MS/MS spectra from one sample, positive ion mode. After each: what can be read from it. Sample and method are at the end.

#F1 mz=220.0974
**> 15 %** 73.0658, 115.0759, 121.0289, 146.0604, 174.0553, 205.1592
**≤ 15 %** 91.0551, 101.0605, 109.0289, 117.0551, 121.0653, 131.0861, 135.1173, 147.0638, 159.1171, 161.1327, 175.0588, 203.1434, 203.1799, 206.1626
Ion formula probably C12H14NO3+. (p = 0.75). RT 6.5 min.
Fragment ions: m/z 73.0658 C4H9O+ (loss of C8H5NO2); m/z 91.0551 C7H7+ (loss of C5H7NO3); m/z 101.0605 C5H9O2+ (loss of C7H5NO); m/z 115.0759 C6H11O2+ (loss of C6H3NO); m/z 121.0289 C7H5O2+ (loss of C5H9NO); m/z 121.0653 C8H9O+ (loss of C4H5NO2); m/z 146.0604 C9H8NO+ (loss of C3H6O2); m/z 174.0553 C10H8NO2+ (loss of C2H6O)

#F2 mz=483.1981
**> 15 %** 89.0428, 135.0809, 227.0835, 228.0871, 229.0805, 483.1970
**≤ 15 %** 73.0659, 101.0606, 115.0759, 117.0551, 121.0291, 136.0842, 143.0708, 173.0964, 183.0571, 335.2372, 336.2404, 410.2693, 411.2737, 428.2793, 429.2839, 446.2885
Small ions: 117.0551 C5H9O3+, 115.0759 C6H11O2+, 101.0606 C5H9O2+. RT 6.5 min.

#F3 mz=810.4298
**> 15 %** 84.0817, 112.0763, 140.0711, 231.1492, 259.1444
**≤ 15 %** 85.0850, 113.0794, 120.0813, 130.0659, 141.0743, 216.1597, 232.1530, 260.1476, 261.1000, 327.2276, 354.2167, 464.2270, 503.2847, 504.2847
Small ions: 120.0813 C8H10N+, 112.0763 C6H10NO+, 84.0817 C5H10N+. RT 6.5 min.

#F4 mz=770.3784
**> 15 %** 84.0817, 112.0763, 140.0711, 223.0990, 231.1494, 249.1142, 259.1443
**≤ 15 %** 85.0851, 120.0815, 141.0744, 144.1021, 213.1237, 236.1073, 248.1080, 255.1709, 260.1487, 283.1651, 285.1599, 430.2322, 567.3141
Small ions: 120.0815 C8H10N+, 112.0763 C6H10NO+, 84.0817 C5H10N+. RT 6.6 min.

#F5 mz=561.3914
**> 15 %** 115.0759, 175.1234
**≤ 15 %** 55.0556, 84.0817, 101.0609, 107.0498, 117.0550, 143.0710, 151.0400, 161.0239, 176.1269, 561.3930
Small ions: 117.0550 C5H9O3+, 115.0759 C6H11O2+, 107.0498 C7H7O+, 84.0817 C5H10N+. Ranked ion formulas (unconfirmed): C32H53N2O6+ 0.08. RT 6.6 min.

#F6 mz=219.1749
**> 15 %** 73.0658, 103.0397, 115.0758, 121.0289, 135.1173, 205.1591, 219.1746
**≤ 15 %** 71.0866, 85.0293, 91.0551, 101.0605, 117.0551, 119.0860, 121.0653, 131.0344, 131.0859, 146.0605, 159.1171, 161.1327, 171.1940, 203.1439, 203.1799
Ion formula probably C15H23O+. A better scan would help confirm this. (p = 0.76). RT 6.7 min.
Fragment ions: m/z 71.0866 C5H11+ (loss of C10H12O); m/z 73.0658 C4H9O+ (loss of C11H14); m/z 91.0551 C7H7+ (loss of C8H16O); m/z 119.0860 C9H11+ (loss of C6H12O); m/z 121.0653 C8H9O+ (loss of C7H14); m/z 131.0859 C10H11+ (loss of C5H12O); m/z 135.1173 C10H15+ (loss of C5H8O); m/z 159.1171 C12H15+ (loss of C3H8O); m/z 161.1327 C12H17+ (loss of C3H6O); m/z 203.1439 C14H19O+ (loss of CH4); m/z 205.1591 C14H21O+ (loss of CH2); m/z 219.1746 precursor

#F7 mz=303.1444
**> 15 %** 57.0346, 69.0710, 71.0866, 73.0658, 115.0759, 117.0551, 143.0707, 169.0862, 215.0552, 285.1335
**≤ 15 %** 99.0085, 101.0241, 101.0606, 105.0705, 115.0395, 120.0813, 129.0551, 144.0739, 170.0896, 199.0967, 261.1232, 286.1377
C14H23O7+; most likely C14H22O7 as [M+H]+. No structure assigned. (p = 0.82). RT 6.7 min.
Fragment ions: m/z 57.0346 C3H5O+; m/z 69.0710 C5H9+; m/z 71.0866 C5H11+; m/z 73.0658 C4H9O+; m/z 99.0085 C4H3O3+; m/z 101.0241 C4H5O3+; m/z 101.0606 C5H9O2+; m/z 105.0705 C8H9+ (loss of C6H14O7); m/z 115.0395 C5H7O3+ (loss of C9H16O4); m/z 115.0759 C6H11O2+ (loss of C8H12O5); m/z 117.0551 C5H9O3+ (loss of C9H14O4); m/z 129.0551 C6H9O3+ (loss of C8H14O4); m/z 169.0862 C9H13O3+ (loss of C5H10O4); m/z 199.0967 C10H15O4+ (loss of C4H8O3); m/z 215.0552 C9H11O6+ (loss of C5H12O); m/z 285.1335 C14H21O6+ (loss of H2O)

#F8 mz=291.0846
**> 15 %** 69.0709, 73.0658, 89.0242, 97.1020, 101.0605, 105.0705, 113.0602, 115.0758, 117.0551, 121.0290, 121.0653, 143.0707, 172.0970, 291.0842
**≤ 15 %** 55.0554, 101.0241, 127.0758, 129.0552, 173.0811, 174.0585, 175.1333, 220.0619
Small ions: 129.0552 C6H9O3+, 117.0551 C5H9O3+, 105.0705 C8H9+, 101.0605 C5H9O2+, 101.0241 C4H5O3+, 97.1020 C7H13+, 89.0242 C3H5O3+, 73.0658 C4H9O+, 69.0709 C5H9+. Ranked ion formulas (unconfirmed): C15H15O6+ 0.24. RT 6.7 min.

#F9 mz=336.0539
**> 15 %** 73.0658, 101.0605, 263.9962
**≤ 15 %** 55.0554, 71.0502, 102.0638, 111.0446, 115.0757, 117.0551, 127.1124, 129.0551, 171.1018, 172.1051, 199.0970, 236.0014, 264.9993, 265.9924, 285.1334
Small ions: 101.0605 C5H9O2+, 73.0658 C4H9O+. Ranked ion formulas (unconfirmed): C15H14NO6S+ 0.27; C9H15NNaO11+ 0.19. RT 6.7 min.

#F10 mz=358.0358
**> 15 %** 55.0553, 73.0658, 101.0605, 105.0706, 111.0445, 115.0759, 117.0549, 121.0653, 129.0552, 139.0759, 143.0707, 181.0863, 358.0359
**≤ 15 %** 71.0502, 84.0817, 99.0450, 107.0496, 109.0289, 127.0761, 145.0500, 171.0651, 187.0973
Small ions: 129.0552 C6H9O3+, 127.0761 C7H11O2+, 121.0653 C8H9O+, 117.0549 C5H9O3+, 115.0759 C6H11O2+, 109.0289 C6H5O2+, 107.0496 C7H7O+, 105.0706 C8H9+, 101.0605 C5H9O2+, 99.0450 C5H7O2+, 84.0817 C5H10N+, 73.0658 C4H9O+, 71.0502 C4H7O+, 55.0553 C4H7+. Ranked ion formulas (unconfirmed): C15H13NNaO6S+ 0.18. RT 6.7 min.

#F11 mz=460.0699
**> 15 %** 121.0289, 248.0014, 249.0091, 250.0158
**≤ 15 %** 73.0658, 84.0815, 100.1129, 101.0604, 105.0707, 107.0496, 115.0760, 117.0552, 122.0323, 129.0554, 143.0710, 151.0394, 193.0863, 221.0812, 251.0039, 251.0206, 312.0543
Ranked ion formulas (unconfirmed): C21H18NO9S+ 0.74. Under C21H18NO9S+: fragments: 312.0543 C13H14NO6S+, 248.0014 C11H6NO4S+, 121.0289 C7H5O2+, 117.0552 C5H9O3+, 107.0496 C7H7O+, 105.0707 C8H9+, 101.0604 C5H9O2+, 73.0658 C4H9O+. RT 6.7 min.

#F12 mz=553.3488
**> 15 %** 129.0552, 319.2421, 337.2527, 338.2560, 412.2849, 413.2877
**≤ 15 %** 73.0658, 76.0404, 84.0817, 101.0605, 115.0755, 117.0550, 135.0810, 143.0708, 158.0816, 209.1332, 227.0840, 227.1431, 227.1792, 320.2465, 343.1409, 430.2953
Ion formula probably C29H49N2O8+. (p = 0.56). RT 6.7 min.
Fragment ions: m/z 73.0658 C4H9O+; m/z 76.0404 C2H6NO2+; m/z 84.0817 C5H10N+; m/z 101.0605 C5H9O2+; m/z 115.0755 C6H11O2+; m/z 117.0550 C5H9O3+; m/z 129.0552 C6H9O3+; m/z 135.0810 C9H11O+; m/z 158.0816 C7H12NO3+; m/z 209.1332 C16H17+; m/z 227.1431 C16H19O+; m/z 227.1792 C17H23+; m/z 343.1409 C16H23O8+; m/z 412.2849 C26H38NO3+ (loss of C3H11NO5); m/z 430.2953 C26H40NO4+ (loss of C3H9NO4)

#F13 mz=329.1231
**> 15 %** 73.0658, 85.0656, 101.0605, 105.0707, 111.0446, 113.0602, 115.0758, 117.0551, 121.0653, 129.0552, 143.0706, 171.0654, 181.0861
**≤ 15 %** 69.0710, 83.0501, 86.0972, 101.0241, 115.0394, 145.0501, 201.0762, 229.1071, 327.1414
Small ions: 129.0552 C6H9O3+, 121.0653 C8H9O+, 117.0551 C5H9O3+, 115.0394 C5H7O3+, 113.0602 C6H9O2+, 111.0446 C6H7O2+, 105.0707 C8H9+, 101.0605 C5H9O2+, 101.0241 C4H5O3+, 86.0972 C5H12N+, 85.0656 C5H9O+, 83.0501 C5H7O+, 73.0658 C4H9O+, 69.0710 C5H9+. RT 6.7 min.

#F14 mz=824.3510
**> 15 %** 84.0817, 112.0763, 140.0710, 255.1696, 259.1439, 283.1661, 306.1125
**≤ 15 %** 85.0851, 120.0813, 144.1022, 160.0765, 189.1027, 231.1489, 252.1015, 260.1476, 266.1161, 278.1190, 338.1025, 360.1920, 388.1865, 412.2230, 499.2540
Small ions: 120.0813 C8H10N+, 112.0763 C6H10NO+, 84.0817 C5H10N+. RT 6.7 min.

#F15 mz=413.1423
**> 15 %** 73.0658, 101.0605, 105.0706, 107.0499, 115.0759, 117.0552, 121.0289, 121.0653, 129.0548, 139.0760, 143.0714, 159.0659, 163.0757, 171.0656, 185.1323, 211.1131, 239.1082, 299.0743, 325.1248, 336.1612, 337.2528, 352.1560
Small ions: 121.0653 C8H9O+, 117.0552 C5H9O3+, 115.0759 C6H11O2+, 107.0499 C7H7O+, 105.0706 C8H9+, 101.0605 C5H9O2+, 73.0658 C4H9O+. RT 6.7 min.

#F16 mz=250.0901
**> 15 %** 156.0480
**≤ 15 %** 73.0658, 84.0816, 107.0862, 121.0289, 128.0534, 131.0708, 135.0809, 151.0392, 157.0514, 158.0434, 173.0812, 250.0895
Ranked ion formulas (unconfirmed): C13H16NO2S+ 0.16. RT 6.7 min.

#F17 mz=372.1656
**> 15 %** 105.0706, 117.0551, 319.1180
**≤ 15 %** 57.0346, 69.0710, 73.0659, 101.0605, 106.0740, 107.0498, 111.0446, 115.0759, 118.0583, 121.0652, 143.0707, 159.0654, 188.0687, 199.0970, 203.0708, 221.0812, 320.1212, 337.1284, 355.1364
Ranked ion formulas (unconfirmed): C17H26NO8+ 0.86. Top candidate: [M+NH4]+ of C17H22O8. Under C17H26NO8+: peaks explained: 337.1284 C17H21O7+, 319.1180 C17H19O6+, 203.0708 C12H11O3+, 117.0551 C5H9O3+, 115.0759 C6H11O2+, 111.0446 C6H7O2+, 105.0706 C8H9+, 101.0605 C5H9O2+, 73.0659 C4H9O+. RT 6.8 min.

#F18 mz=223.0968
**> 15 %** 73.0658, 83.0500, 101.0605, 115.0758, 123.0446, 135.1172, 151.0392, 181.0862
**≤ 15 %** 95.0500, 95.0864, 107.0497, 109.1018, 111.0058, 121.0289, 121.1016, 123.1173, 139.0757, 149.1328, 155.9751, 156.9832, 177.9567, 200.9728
C12H15O4+; most likely C12H14O4 as [M+H]+. No structure assigned. (p = 0.80). RT 6.8 min.
Fragment ions: m/z 73.0658 C4H9O+ (loss of C8H6O3); m/z 83.0500 C5H7O+ (loss of C7H8O3); m/z 95.0500 C6H7O+ (loss of C6H8O3); m/z 95.0864 C7H11+ (loss of C5H4O4); m/z 101.0605 C5H9O2+ (loss of C7H6O2); m/z 107.0497 C7H7O+ (loss of C5H8O3); m/z 109.1018 C8H13+ (loss of C4H2O4); m/z 115.0758 C6H11O2+ (loss of C6H4O2); m/z 121.0289 C7H5O2+ (loss of C5H10O2); m/z 121.1016 C9H13+ (loss of C3H2O4); m/z 123.0446 C7H7O2+ (loss of C5H8O2); m/z 123.1173 C9H15+ (loss of C3O4); m/z 135.1172 C10H15+ (loss of C2O4); m/z 139.0757 C8H11O2+ (loss of C4H4O2); m/z 151.0392 C8H7O3+ (loss of C4H8O); m/z 181.0862 C10H13O3+ (loss of C2H2O)

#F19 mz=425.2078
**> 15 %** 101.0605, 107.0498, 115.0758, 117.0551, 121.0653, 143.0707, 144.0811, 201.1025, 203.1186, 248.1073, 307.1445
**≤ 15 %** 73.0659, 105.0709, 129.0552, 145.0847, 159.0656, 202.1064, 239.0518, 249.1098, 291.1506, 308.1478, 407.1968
Ion formula probably C24H29N2O5+. (p = 0.53). RT 6.8 min.
Fragment ions: m/z 73.0659 C4H9O+; m/z 101.0605 C5H9O2+; m/z 105.0709 C8H9+; m/z 107.0498 C7H7O+; m/z 115.0758 C6H11O2+; m/z 117.0551 C5H9O3+; m/z 121.0653 C8H9O+; m/z 129.0552 C6H9O3+; m/z 144.0811 C10H10N+; m/z 159.0656 C7H11O4+; m/z 201.1025 C12H13N2O+; m/z 203.1186 C12H15N2O+; m/z 248.1073 C17H14NO+ (loss of C7H15NO4); m/z 291.1506 C19H19N2O+ (loss of C5H10O4); m/z 307.1445 C19H19N2O2+ (loss of C5H10O3); m/z 407.1968 C24H27N2O4+ (loss of H2O)

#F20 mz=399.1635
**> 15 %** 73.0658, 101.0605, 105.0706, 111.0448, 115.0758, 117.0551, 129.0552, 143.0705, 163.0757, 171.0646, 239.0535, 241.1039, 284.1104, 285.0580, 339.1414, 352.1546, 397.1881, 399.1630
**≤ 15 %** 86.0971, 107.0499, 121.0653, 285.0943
Small ions: 129.0552 C6H9O3+, 121.0653 C8H9O+, 117.0551 C5H9O3+, 111.0448 C6H7O2+, 107.0499 C7H7O+, 105.0706 C8H9+, 101.0605 C5H9O2+, 86.0971 C5H12N+, 73.0658 C4H9O+. RT 6.8 min.

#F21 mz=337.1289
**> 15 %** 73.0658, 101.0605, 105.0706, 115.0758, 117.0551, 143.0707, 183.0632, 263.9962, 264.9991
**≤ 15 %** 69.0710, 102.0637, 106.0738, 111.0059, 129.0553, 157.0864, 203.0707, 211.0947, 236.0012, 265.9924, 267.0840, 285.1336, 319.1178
Small ions: 129.0553 C6H9O3+, 117.0551 C5H9O3+, 105.0706 C8H9+, 101.0605 C5H9O2+, 73.0658 C4H9O+, 69.0710 C5H9+. RT 6.8 min.

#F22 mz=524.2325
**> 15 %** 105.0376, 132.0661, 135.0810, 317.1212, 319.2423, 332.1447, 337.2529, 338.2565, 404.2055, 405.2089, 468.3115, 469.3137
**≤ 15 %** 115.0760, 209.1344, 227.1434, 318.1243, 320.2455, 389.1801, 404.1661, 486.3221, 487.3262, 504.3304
Small ions: 132.0661 C5H10NO3+, 115.0760 C6H11O2+. RT 6.8 min.

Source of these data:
Organism or sample type: Fusarium fujikuroi
Acquired on: Q Exactive
Sample: treatment: unconditioned medium control; medium: high-nitrogen ICI medium (60 mM NH4NO3); material: culture extract
Dataset: Fusarium
Repository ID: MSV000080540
